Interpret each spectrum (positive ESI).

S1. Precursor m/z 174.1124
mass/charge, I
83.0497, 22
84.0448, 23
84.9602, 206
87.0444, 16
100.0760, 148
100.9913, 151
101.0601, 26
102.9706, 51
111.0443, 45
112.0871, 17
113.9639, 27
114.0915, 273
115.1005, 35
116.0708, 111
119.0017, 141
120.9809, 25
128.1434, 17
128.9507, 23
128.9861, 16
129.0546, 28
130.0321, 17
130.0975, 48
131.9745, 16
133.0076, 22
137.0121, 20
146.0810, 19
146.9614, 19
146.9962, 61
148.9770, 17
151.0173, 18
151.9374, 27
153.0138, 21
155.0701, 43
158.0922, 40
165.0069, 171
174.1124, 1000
Likely formula C8H15NO3 ([M+H]+, ion C8H16NO3+). Observed at 0.4 min.

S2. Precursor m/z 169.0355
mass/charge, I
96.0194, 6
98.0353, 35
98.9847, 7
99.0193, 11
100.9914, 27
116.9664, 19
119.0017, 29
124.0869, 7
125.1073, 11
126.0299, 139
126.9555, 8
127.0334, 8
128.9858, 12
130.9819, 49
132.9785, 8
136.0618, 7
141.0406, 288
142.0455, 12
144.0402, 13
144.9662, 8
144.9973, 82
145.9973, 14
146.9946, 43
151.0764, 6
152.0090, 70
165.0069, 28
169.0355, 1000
Tentatively Uric acid, O=c1[nH]c(=O)c2[nH]c(O)nc2[nH]1 (C5H4N4O3, [M+H]+). Class: Imidazopyrimidines. A better scan would help confirm this. Observed at 0.4 min.
Assigned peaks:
- 98.0353 C3H4N3O+ loss of C2HNO2
- 126.0299 C4H4N3O2+ loss of HNCO
- 141.0406 C4H5N4O2+ loss of CO
- 169.0355 C5H5N4O3+ (precursor)
Possible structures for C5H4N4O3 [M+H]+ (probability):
- Uric acid, O=c1[nH]c(=O)c2[nH]c(O)nc2[nH]1, p=0.58
- 2,4-dihydro-1H-pyrazolo[4,3-d]pyrimidine-3,5,7-trione, O=c1[nH]c(=O)c2[nH][nH]c(=O)c2[nH]1, p=0.11
- other, p=0.31

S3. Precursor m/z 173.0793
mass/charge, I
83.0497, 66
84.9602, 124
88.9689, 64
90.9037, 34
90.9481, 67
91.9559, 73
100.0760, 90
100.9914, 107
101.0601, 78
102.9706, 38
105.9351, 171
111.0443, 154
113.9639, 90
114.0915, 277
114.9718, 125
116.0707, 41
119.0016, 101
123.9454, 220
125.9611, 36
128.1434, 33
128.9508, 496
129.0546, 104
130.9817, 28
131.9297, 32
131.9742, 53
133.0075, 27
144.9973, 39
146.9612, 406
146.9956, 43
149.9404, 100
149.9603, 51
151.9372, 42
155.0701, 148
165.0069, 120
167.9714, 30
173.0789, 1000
Small ions: 116.0707 C5H10NO2+. Observed at 0.4 min.

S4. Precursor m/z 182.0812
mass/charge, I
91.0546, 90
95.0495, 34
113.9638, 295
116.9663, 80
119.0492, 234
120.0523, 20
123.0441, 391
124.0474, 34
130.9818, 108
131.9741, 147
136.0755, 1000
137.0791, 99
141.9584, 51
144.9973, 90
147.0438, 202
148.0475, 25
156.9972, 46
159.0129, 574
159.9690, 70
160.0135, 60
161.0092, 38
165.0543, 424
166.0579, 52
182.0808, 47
Likely Tyrosine, NC(Cc1ccc(O)cc1)C(=O)O (C9H11NO3, [M+H]+). Class: Carboxylic acids and derivatives. Observed at 0.4 min.
Assigned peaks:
- 91.0546 C7H7+ benzyl/tropylium
- 119.0492 C8H7O+ loss of CH5NO2
- 123.0441 C7H7O2+ loss of C2H5NO
- 136.0755 C8H10NO+ tyrosine immonium
- 147.0438 C9H7O2+ loss of H2O + NH3
- 165.0543 C9H9O3+ loss of NH3
- 182.0808 C9H12NO3+ (precursor)
Possible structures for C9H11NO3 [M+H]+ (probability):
- Tyrosine, NC(Cc1ccc(O)cc1)C(=O)O, p=0.85
- other, p=0.15

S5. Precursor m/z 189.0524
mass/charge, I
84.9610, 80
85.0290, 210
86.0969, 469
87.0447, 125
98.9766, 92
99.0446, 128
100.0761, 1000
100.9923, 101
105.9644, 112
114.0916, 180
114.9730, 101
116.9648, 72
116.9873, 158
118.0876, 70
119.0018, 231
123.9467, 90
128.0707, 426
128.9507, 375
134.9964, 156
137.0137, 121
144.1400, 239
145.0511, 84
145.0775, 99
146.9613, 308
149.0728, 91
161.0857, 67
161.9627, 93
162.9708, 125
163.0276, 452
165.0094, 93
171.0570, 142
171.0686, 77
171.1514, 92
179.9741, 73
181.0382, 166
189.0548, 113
Small ions: 87.0447 C4H7O2+, 85.0290 C4H5O2+. Observed at 0.5 min.

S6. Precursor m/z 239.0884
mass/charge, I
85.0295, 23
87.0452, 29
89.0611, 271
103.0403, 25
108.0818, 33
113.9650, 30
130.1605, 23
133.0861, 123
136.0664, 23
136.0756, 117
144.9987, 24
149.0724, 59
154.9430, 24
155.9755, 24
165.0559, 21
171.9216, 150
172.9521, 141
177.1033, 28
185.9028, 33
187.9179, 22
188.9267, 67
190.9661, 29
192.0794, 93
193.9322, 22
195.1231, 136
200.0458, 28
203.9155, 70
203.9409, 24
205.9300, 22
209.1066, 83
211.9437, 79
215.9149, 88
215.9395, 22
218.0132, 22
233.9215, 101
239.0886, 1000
Best ion formula, uncertain: C10H16NaO5+. Another ion of the same compound would help confirm this. Observed at 0.5 min.

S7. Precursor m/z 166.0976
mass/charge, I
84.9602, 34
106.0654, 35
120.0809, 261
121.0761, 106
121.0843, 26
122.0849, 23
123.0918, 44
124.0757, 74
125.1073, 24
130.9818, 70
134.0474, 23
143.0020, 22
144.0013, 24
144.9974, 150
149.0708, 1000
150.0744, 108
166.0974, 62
Likely formula C8H11N3O ([M+H]+, ion C8H12N3O+). Observed at 0.5 min.
Assigned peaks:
- 121.0761 C7H9N2+ loss of CH3NO
- 123.0918 C7H11N2+ loss of HNCO
- 124.0757 C7H10NO+ loss of CH2N2
- 149.0708 C8H9N2O+ loss of NH3
- 166.0974 C8H12N3O+ (precursor)
Possible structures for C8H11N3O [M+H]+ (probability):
- (3-amino-4-methylphenyl)urea, Cc1ccc(NC(N)=O)cc1N, p=0.25
- (5-amino-2-methylphenyl)urea, Cc1ccc(N)cc1NC(N)=O, p=0.11
- (3-amino-2-methylphenyl)urea, Cc1c(N)cccc1NC(N)=O, p=0.03
- other, p=0.61

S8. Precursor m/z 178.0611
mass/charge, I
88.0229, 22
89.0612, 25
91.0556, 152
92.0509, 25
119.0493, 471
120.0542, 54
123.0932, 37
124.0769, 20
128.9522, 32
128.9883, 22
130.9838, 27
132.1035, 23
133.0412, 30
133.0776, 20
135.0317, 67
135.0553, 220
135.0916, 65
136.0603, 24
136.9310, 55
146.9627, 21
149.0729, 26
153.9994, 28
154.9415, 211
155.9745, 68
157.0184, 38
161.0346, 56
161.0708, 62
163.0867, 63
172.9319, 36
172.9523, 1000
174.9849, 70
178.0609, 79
The ion is C8H8N3O2+. Observed at 0.5 min.

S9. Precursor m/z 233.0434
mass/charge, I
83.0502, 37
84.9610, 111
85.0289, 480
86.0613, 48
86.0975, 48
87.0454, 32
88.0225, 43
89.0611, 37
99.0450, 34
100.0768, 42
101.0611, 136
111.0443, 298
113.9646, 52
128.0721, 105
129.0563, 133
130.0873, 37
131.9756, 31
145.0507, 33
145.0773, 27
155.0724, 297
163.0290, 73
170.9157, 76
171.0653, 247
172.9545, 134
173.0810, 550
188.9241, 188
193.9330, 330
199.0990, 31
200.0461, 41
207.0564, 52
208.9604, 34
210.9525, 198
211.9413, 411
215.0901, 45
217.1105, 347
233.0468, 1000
Reads as inorganic or metal-containing ion. A better scan would help confirm this. Observed at 0.6 min.

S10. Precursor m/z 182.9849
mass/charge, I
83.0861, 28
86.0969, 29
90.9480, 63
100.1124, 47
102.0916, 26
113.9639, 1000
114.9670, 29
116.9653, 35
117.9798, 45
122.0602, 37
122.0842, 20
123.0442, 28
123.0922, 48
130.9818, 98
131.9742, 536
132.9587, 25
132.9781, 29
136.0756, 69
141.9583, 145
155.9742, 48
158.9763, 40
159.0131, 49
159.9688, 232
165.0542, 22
Reads as inorganic or metal-containing ion. Observed at 0.6 min.

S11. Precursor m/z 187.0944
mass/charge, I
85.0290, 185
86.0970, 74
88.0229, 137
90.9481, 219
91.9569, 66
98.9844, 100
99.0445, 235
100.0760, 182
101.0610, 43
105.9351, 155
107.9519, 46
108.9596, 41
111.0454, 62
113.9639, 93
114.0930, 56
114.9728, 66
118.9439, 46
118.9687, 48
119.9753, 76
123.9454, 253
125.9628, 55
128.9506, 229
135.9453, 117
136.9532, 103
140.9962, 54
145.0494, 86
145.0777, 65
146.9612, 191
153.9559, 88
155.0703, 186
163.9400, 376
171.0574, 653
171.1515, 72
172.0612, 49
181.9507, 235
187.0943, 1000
Reads as inorganic or metal-containing ion. A better scan would help confirm this. Observed at 0.6 min.

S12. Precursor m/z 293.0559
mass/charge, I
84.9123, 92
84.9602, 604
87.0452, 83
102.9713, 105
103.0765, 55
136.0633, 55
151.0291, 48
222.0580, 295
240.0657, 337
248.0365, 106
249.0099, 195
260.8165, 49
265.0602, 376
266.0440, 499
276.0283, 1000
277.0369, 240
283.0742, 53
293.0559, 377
Reads as iron adduct ion (FeC10H18N2O3Na+). Observed at 0.7 min.

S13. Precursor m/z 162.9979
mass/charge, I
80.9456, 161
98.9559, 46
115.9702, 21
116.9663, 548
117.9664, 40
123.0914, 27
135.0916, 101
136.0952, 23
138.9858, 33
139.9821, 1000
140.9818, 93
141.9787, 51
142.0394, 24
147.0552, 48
Reads as inorganic or metal-containing ion. Observed at 0.7 min.

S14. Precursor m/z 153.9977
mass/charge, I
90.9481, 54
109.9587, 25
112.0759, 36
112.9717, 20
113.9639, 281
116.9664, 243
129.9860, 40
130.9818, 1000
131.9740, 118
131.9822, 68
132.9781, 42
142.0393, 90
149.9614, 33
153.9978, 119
Reads as inorganic or metal-containing ion. Observed at 0.7 min.

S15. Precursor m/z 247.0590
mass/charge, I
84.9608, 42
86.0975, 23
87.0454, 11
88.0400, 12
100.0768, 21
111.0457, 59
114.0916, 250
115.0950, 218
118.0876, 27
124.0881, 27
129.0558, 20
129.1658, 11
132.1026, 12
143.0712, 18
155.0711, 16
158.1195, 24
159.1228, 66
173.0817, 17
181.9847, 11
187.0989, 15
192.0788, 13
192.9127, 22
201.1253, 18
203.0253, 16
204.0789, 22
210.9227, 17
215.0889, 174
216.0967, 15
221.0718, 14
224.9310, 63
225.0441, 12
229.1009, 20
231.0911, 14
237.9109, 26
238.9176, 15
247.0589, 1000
The ion is C9H12KN4O2+. Another ion of the same compound would help confirm this. Observed at 0.7 min.

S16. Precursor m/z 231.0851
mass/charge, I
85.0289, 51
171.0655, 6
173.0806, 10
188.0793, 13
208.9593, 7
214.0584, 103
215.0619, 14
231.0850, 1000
Likely formula C9H12N4O2 ([M+Na]+, ion C9H12N4NaO2+). A better scan would help confirm this. Observed at 0.7 min.
Assigned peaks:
- 85.0289 C4H5O2+
- 173.0806 C7H10N4Na+ loss of C2H2O2
- 188.0793 C8H11N3NaO+ loss of HNCO
- 214.0584 C9H9N3NaO2+ loss of NH3
- 231.0850 C9H12N4NaO2+ (precursor)

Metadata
Species: Homo sapiens
Acquired on: Q Exactive
Study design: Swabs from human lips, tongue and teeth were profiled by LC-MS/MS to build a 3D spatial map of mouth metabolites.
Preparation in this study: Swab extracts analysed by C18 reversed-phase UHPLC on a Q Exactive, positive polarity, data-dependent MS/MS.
Method: C18 RP-UHPLC, Q Exactive, positive mode
Material: mouth swab
Dataset: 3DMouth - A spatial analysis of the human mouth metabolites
Tags: Human, Swab, Mouth, Teeth
Repository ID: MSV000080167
